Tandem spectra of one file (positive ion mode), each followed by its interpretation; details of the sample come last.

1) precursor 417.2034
107.0499	11	C7H7O+
123.0404	77	C2H7N2O4+
137.0697	13	C7H9N2O+
145.1063	21
158.1158	11
165.0573	12	C12H7N+•
199.1219	13	C13H15N2+
219.0173	18
236.1267	78	C13H18NO3+
241.1253	13
245.0240	12
253.1524	100
254.1608	22
274.1400	13
311.1752	12	C19H23N2O2+
321.1827	16	C17H25N2O4+
335.1869	12
350.1510	13
356.1945	15
401.2008	14
415.2159	23
417.1982	91	C22H29N2O6+ precursor
Ion formula probably C22H29N2O6+. (p = 0.58). It comes off at 2.5 min.
Structure candidates for C22H28N2O6 [M+H]+, most likely first: 0.10 O=C(CCc1ccc(O)cc1O)NCCCCNC(=O)CCc1ccc(O)cc1O | 0.04 COc1cc(CC(=O)NCCCCNC(=O)Cc2ccc(O)c(OC)c2)ccc1O | 0.86 not listed

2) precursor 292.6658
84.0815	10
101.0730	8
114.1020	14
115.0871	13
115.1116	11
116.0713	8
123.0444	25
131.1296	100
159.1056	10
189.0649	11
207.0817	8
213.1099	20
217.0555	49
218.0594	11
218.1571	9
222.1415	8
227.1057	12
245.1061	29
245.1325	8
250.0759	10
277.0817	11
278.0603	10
Low-mass fragments fit 84.0815 C5H10N+. It comes off at 2.5 min.

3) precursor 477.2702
86.0971	19	C5H12N+
95.0373	13	C5H5NO+•
114.0533	11
116.0681	27
120.0804	62	C8H10N+
120.1109	11
143.0718	11	C10H9N+•
146.0544	15
159.0760	11	C6H11N2O3+
180.0698	12
187.1472	30	C14H19+
215.1324	35
215.1560	22
224.0420	12	C9H8N2O5+•
253.0150	11
263.1390	100	C14H19N2O3+
268.1343	11	C17H18NO2+
358.2438	12
362.2137	18
367.1261	12
399.6676	11
460.3073	11
Ion C24H37N4O6+, likely [M+H]+ of C24H36N4O6; structure open. Likely class: Polypeptides. This scan alone may not settle the call. (p = 0.93). It comes off at 2.6 min.
Structure candidates for C24H36N4O6 [M+H]+, most likely first: 0.10 CCC(C)C(NC(=O)C(N)C(C)O)C(=O)NC(Cc1ccccc1)C(=O)N1CCCC1C(=O)O (in silico) | 0.06 CC(C)CC(NC(=O)C(N)C(C)O)C(=O)NC(Cc1ccccc1)C(=O)N1CCCC1C(=O)O (in silico) | 0.84 not listed

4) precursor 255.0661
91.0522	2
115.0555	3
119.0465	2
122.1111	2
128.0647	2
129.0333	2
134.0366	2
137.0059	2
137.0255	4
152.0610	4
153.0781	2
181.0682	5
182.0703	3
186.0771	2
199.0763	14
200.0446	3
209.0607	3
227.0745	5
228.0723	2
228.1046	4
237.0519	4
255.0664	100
Tentatively Daidzein, O=c1c(-c2ccc(O)cc2)coc2cc(O)ccc12 or a related isomer (C15H10O4, [M+H]+). It comes off at 2.8 min.

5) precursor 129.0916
83.0799	6
93.0699	16	C7H9+
129.0916	100	C7H13O2+ precursor
Ion C7H13O2+, likely [M+H]+ of C7H12O2; structure open. This scan alone may not settle the call. (p = 0.87). It comes off at 2.9 min.

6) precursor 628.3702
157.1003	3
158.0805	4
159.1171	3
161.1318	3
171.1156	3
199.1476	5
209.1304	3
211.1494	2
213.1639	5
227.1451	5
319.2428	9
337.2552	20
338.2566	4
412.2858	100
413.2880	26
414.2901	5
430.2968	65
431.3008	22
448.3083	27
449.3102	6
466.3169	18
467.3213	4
Ion C32H54NO11+, likely [M+H]+ of C32H53NO11; structure open. It comes off at 3.0 min.

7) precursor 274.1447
86.0953	4	C5H12N+
112.0764	3	C6H10NO+
115.0540	7	C9H7+
120.0531	1
123.0443	3	C7H7O2+
124.0514	1
133.0647	2	C9H9O+
143.0501	1
147.0439	1	C9H7O2+
151.0933	1
153.0164	1
171.0474	2
180.0813	1	C13H10N+
189.0555	25	C11H9O3+
190.0617	1
197.1490	1
209.1577	1
224.1295	1	C12H18NO3+
244.0486	1
244.1060	1
252.8580	1
274.1447	100	C16H20NO3+ precursor
[M+H]+ of C16H19NO3; best candidate, uncertain: O=C(C=CC=Cc1ccc(O)c(O)c1)N1CCCCC1. (p = 0.62). It comes off at 3.0 min.
Structure candidates for C16H19NO3 [M+H]+, most likely first: 0.62 O=C(C=CC=Cc1ccc(O)c(O)c1)N1CCCCC1 | 0.38 not listed

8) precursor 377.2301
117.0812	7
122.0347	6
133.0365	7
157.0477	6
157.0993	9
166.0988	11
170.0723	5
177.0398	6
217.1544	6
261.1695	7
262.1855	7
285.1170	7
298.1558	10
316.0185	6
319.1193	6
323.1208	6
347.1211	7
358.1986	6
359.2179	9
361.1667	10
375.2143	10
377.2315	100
Ion formula probably C20H34NaO5+. It comes off at 3.0 min.

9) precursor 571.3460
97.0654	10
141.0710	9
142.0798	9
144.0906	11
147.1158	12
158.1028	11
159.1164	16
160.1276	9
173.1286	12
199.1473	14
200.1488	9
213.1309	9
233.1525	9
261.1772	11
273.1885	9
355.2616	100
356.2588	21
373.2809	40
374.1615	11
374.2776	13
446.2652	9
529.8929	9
Ion formula C30H51O10+; adduct and structure open. This scan alone may not settle the call. Some main peaks are unassigned, so the spectrum may be mixed. It comes off at 3.2 min.

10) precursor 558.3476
123.1176	19	C9H15+
126.0250	20
136.0079	9
146.1050	8
147.1149	9
157.1054	10	C9H17S+
168.0900	8
173.1326	8	C13H17+
187.1583	8
199.1496	13
208.0673	13
241.2011	9
250.1138	13
283.1120	9
286.1280	10	C13H20NO6+
379.2958	11
380.3093	10
396.2124	12	C21H32O7+•
420.1982	8
504.3157	100	C29H46NO4S+
505.3215	15
522.3276	26	C29H48NO5S+
Ion formula probably C29H52NO7S+. (p = 0.78). It comes off at 3.3 min.
Structure candidates for C29H51NO7S [M+H]+, most likely first: 0.15 CC(CCCC(C)C1CCC2C3C(O)CC4CC(O)CCC4(C)C3CC(O)C12C)C(=O)NCCS(=O)(=O)O | 0.05 CC(CCCC(C)C1CCC2C3C(O)CC4CC(O)CC(O)C4(C)C3CCC12C)C(=O)NCCS(=O)(=O)O | 0.05 CC(C)C(CS(=O)(=O)O)NC(=O)CCC(C)C1CCC2C3C(O)CC4CC(O)CCC4(C)C3CC(O)C12C | 0.05 CC(CCC(=O)N(CCS(=O)(=O)O)C(C)C)C1CCC2C3C(O)CC4CC(O)CCC4(C)C3CC(O)C12C | 0.70 not listed

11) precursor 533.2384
161.0591	91	C10H9O2+
215.1078	27	C14H15O2+
241.1223	21	C16H17O2+
249.1117	28	C14H17O4+
261.1169	28
369.2060	75	C23H29O4+
391.1895	22	C25H27O4+
409.1953	26
411.2178	80	C25H31O5+
412.2209	26
413.1973	36	C24H29O6+
414.2015	20	C24H30O6+•
419.1801	23
429.2339	32
437.1975	37	C26H29O6+
455.2117	35
469.2211	27	C27H33O7+
473.2235	32
515.2234	33	C28H35O9+
515.2542	22
531.3346	22
533.2337	100	C28H37O10+ precursor
Ion formula probably C28H37O10+. (p = 0.57). It comes off at 3.4 min.

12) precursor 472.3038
81.0318	7	C3H6NaO+
95.0464	9	C4H8NaO+
109.0677	10
134.0570	8	C6H9NNaO+
153.0678	7
163.1476	7	C12H19+
169.1081	9
178.1329	7
184.1086	7	C11H15NNa+
193.1314	13
205.1037	8
221.1613	9
228.0921	7
275.0786	8
281.2276	7	C21H29+
323.2461	7	C19H33NO3+•
335.2219	9	C20H31O4+
351.2154	7
362.3013	11
397.2848	8
422.6891	10
472.3045	100	C26H43NNaO5+ precursor
Ion formula probably C26H43NNaO5+. This scan alone may not settle the call. (p = 0.68). It comes off at 3.6 min.
Structure candidates for C26H43NO5 [M+Na]+, most likely first: 0.07 glycodeoxycholic acid, CC(CCC(=O)NCC(=O)O)C1CCC2C3CCC4CC(O)CCC4(C)C3CC(O)C12C | 0.04 CC(CCC(=O)O)C1CCC2C3CCC4CC(OC(=O)CN)CCC4(C)C3CC(O)C12C | 0.03 Glycohyodeoxycholic acid, CC(CCC(=O)NCC(=O)O)C1CCC2C3CC(O)C4CC(O)CCC4(C)C3CCC12C | 0.03 CNC(=O)OC1CCC2(C)C(CCC3C2CC(O)C2(C)C(C(C)CCC(=O)O)CCC32)C1 | 0.83 not listed

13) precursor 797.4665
97.0266	17
109.1018	10	C8H13+
121.1033	19
123.1178	11	C9H15+
141.0173	33	C6H5O4+
147.1173	27	C11H15+
159.0286	15	C6H7O5+
161.1305	14
163.0638	21
177.1707	15
203.1787	20	C15H23+
217.1958	18	C16H25+
227.1787	10	C17H23+
229.1930	15
383.3265	17
423.3616	100	C30H47O+
424.3664	20
441.3288	10
441.3744	61	C30H49O2+
442.3790	23
443.3811	10
599.3894	16	C36H55O7+
Tentatively Soyasaponin III, CC1(C)CC(O)C2(C)CCC3(C)C(=CCC4C5(C)CCC(OC6OC(C(=O)O)C(O)C(O)C6OC6OC(CO)C(O)C(O)C6O)C(C)(CO)C5CCC43C)C2C1 or a related isomer (C42H68O14, [M+H]+). (p = 0.51). It comes off at 3.6 min.
Structure candidates for C42H68O14 [M+H]+, most likely first: 0.40 Soyasaponin III, CC1(C)CC(O)C2(C)CCC3(C)C(=CCC4C5(C)CCC(OC6OC(C(=O)O)C(O)C(O)C6OC6OC(CO)C(O)C(O)C6O)C(C)(CO)C5CCC43C)C2C1 | 0.08 CC1(C)CC2C3=CCC4C5(C)CCC(OC6OC(C(=O)O)C(O)C(O)C6OC6OC(CO)C(O)C(O)C6O)C(C)(CO)C5CCC4(C)C3(C)CCC2(C)CC1O | 0.06 CC1(C)CCC2(CO)C(O)CC3(C)C(=CCC4C5(C)CCC(OC6OC(C(=O)O)C(O)C(OC7OC(CO)C(O)C(O)C7O)C6O)C(C)(C)C5CCC43C)C2C1 | 0.46 not listed

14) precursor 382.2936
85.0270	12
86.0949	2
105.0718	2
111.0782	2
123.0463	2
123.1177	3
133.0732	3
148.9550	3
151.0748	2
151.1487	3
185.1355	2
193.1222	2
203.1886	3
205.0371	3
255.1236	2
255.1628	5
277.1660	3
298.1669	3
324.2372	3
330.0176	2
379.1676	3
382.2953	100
Low-mass fragments fit 151.1487 C11H19+, 123.1177 C9H15+. It comes off at 3.9 min.

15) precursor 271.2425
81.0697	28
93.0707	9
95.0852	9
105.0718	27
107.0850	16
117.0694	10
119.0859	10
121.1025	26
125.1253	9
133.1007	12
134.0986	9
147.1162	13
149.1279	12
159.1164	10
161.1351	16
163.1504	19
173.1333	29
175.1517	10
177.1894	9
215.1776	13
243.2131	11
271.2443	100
Low-mass fragments fit 173.1333 C13H17+, 159.1164 C12H15+, 147.1162 C11H15+, 133.1007 C10H13+, 119.0859 C9H11+, 117.0694 C9H9+, 107.0850 C8H11+, 95.0852 C7H11+, 93.0707 C7H9+, 81.0697 C6H9+. It comes off at 4.9 min.

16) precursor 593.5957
83.0823	3
100.0833	2
113.0578	2
201.1168	3
215.0953	2
217.1227	3
223.0623	3
275.8997	2
309.2503	2
309.3271	40	C20H41N2+
310.3120	100	C20H40NO+
311.3147	21
313.1759	2
327.3357	25	C20H43N2O+
328.3433	8
329.3434	2
342.7745	3
574.5364	2
591.3054	2
593.5992	48	C38H77N2O2+ precursor
[M+H]+ of C38H76N2O2; probably CCCCCCCCCCCCCCCCCC(=O)NCCNC(=O)CCCCCCCCCCCCCCCCC or a near isomer. (p = 0.73). It comes off at 9.7 min.
Structure candidates for C38H76N2O2 [M+H]+, most likely first: 0.73 CCCCCCCCCCCCCCCCCC(=O)NCCNC(=O)CCCCCCCCCCCCCCCCC | 0.27 not listed
